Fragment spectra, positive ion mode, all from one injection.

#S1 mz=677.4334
{"ions": [[89.0599, 100, "C4H9O2+"], [133.0861, 60], [87.0443, 18, "C4H7O2+"], [177.1127, 14], [59.0497, 8, "C3H7O+"], [677.4350, 8, "precursor"], [147.1017, 5, "C7H15O3+"], [101.0600, 5, "C5H9O2+"], [191.1286, 4, "C9H19O4+"], [131.0708, 4, "C6H11O3+"]]}
Annotation: Best ion formula, uncertain: C31H65O15+. Class: Organooxygen compounds. Estimated probability 0.69. Eluted at 4.5 min.

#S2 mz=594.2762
{"ions": [[253.1438, 100, "C14H21O4+"], [235.1336, 43, "C14H19O3+"], [397.1870, 15, "C20H29O8+ loss of C6H15NO6"]]}
Annotation: Best ion formula, uncertain: C26H44NO14+. Estimated probability 0.85. Eluted at 4.6 min.

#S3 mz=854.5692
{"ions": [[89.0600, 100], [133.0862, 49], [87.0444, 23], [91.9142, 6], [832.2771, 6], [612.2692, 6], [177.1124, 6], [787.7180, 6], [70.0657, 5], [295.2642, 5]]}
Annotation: Low-mass fragments fit 89.0600 C4H9O2+, 87.0444 C4H7O2+, 70.0657 C4H8N+. Commonly read as 89.0600 (polyethylene glycol unit), though other structures fit. No formula scored well. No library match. Eluted at 4.8 min.

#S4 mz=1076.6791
{"ions": [[89.0599, 100, "C4H9O2+"], [133.0860, 57], [87.0443, 34, "C4H7O2+"], [91.9114, 6], [177.1127, 5], [175.0968, 4, "C8H15O4+"]]}
Annotation: Best ion formula, uncertain: C48H102NO24+. Class: Organooxygen compounds. Estimated probability 0.68. Eluted at 5.0 min.
Chance of each structure for C48H98O24 [M+NH4]+: 15% OCCOCCOCCOCCOCCOCCOCCOCCOCCOCCOCCOCCCCOCCOCCOCCOCCOCCOCCOCCOCCOCCOCCOCCO; 6% CCC(COCCOCCOCCOCCOCCOCCOCCO)(COCCOCCOCCOCCOCCOCCOCCO)COCCOCCOCCOCCOCCOCCOCCO (in silico); 79% none of these

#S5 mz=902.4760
{"ions": [[281.1749, 100, "C16H25O4+"], [263.1649, 17, "C16H23O3+"], [89.0599, 12, "C4H9O2+"], [133.0859, 6], [87.0443, 4, "C4H7O2+"]]}
Annotation: Best ion formula, uncertain: C44H72NO18+. This ion alone may not settle the call. Estimated probability 0.70. Eluted at 7.2 min.

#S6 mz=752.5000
{"ions": [[89.0599, 100, "C4H9O2+"], [133.0861, 54], [87.0443, 18, "C4H7O2+"], [59.0497, 15, "C3H7O+"], [177.1122, 10], [752.5049, 7, "precursor"], [103.0757, 6, "C5H11O2+"], [101.0601, 6, "C5H9O2+"], [147.1020, 6, "C7H15O3+"], [73.0289, 5, "C3H5O2+"], [131.0704, 4, "C6H11O3+"]]}
Annotation: C34H74NO16+; most likely C34H70O16 as [M+NH4]+. No structure assigned. Class: Organooxygen compounds. Estimated probability 0.83. Eluted at 7.6 min.

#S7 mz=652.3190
{"ions": [[69.0340, 100, "C4H5O+"], [155.0705, 39, "C8H11O3+"], [87.0443, 12, "C4H7O2+"], [345.1584, 7], [89.0600, 6, "C4H9O2+"], [259.1181, 6, "C12H19O6+"], [549.2531, 5], [173.0811, 5, "C8H13O4+"], [241.1077, 4, "C12H17O5+"]]}
Annotation: C29H50NO15+; most likely C29H46O15 as [M+NH4]+. No structure assigned. Class: Carboxylic acids and derivatives. Estimated probability 0.83. Eluted at 8.2 min.
Chance of each structure for C29H46O15 [M+NH4]+: 17% COC(=O)CC(C)OC(=O)CC(C)OC(=O)CC(C)OC(=O)CC(C)OC(=O)CC(C)OC(=O)CC(C)OC(=O)CC(C)O (in silico); 83% none of these

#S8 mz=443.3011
{"ions": [[109.1014, 100, "C8H13+"], [127.1119, 62, "C8H15O+"], [133.1014, 50], [187.1331, 49, "C10H19O3+"], [169.1226, 48, "C10H17O2+"], [151.1120, 45, "C10H15O+"], [443.3014, 25, "precursor"], [107.0857, 19, "C8H11+"], [67.0547, 16, "C5H7+"], [81.0701, 13, "C6H9+"], [123.1171, 12, "C9H15+"], [105.0702, 8, "C8H9+"], [91.0544, 8, "C7H7+"]]}
Annotation: Best ion formula, uncertain: C24H43O7+. Estimated probability 0.51. Eluted at 9.4 min.

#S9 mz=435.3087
{"ions": [[435.3097, 100, "precursor"], [89.0599, 26], [133.0861, 11], [71.0859, 8, "C5H11+"], [57.0704, 7, "C4H9+"], [239.1494, 5], [85.1015, 5, "C6H13+"], [177.1123, 3], [285.2775, 1]]}
Annotation: Best ion formula, uncertain: C24H44NaO5+. Estimated probability 0.77. Eluted at 10.3 min.
Chance of each structure for C24H44O5 [M+Na]+: 26% CCCCCC=CCC=CCCCCCCCC(=O)OCCOCCOCCO; 74% none of these

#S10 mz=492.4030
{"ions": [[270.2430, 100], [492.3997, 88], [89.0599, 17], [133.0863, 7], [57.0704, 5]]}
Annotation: Low-mass fragments fit 89.0599 C4H9O2+, 57.0704 C4H9+. Commonly read as 89.0599 (polyethylene glycol unit), though other structures fit. Formula candidates: C28H55NNaO4+ 0.10. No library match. Eluted at 11.0 min.

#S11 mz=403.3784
{"ions": [[89.0599, 100], [151.0966, 84, "C6H15O4+"], [403.3793, 35, "precursor"], [133.0864, 26], [57.0705, 22, "C4H9+"], [71.0861, 12, "C5H11+"], [85.1017, 8, "C6H13+"], [398.6667, 6], [200.9087, 6], [199.0728, 6], [200.9321, 6]]}
Annotation: Likely 2-[2-(2-octadecoxyethoxy)ethoxy]ethanol, CCCCCCCCCCCCCCCCCCOCCOCCOCCO or a close isomer (C24H50O4, [M+H]+). Class: Organooxygen compounds. Estimated probability 0.71. Eluted at 11.0 min.
Chance of each structure for C24H50O4 [M+H]+: 71% 2-[2-(2-octadecoxyethoxy)ethoxy]ethanol, CCCCCCCCCCCCCCCCCCOCCOCCOCCO; 29% none of these

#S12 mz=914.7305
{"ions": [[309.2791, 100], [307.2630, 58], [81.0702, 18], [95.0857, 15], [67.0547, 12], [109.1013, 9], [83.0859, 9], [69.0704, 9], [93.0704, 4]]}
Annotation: Low-mass fragments fit 109.1013 C8H13+, 95.0857 C7H11+, 83.0859 C6H11+, 81.0702 C6H9+, 69.0704 C5H9+, 67.0547 C5H7+. No formula scored well. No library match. Eluted at 11.2 min.

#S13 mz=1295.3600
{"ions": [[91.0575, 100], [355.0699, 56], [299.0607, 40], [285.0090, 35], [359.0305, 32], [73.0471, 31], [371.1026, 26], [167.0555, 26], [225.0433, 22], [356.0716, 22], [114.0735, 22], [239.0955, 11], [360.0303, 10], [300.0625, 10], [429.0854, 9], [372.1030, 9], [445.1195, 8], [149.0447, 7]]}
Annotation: Likely siloxane background ion. Estimated probability 0.95. Eluted at 12.2 min.

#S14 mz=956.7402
{"ions": [[307.2630, 100, "C20H35O2+"], [81.0703, 24, "C6H9+"], [95.0858, 23, "C7H11+"], [67.0546, 17, "C5H7+"], [109.1012, 9, "C8H13+"], [90.9770, 8], [226.9521, 7], [287.3036, 6], [519.1427, 6], [307.2932, 6], [55.0550, 5, "C4H7+"], [291.1964, 5, "C18H27O3+"], [83.0862, 5, "C6H11+"], [88.0717, 5], [72.0897, 4]]}
Annotation: Tentatively the lipid Hex2Cer 42:1;O2 (C54H103NO13, [M+H-H2O]+). Estimated probability 0.53. Eluted at 12.3 min.

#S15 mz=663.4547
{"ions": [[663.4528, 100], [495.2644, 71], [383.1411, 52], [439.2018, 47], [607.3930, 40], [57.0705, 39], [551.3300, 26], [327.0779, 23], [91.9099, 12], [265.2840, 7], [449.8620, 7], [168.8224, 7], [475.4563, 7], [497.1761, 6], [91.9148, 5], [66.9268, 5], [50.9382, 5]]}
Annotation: Losses from the precursor: C4H8 to 607.3930. Low-mass fragments fit 57.0705 C4H9+. No formula scored well. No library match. Eluted at 12.6 min.

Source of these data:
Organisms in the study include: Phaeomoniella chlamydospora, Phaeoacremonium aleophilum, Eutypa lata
MS platform: Q Exactive
Material: fungal culture extract
Title: Fungal Siderophores
Keywords: Wine, Fungus, Siderophore
Accession: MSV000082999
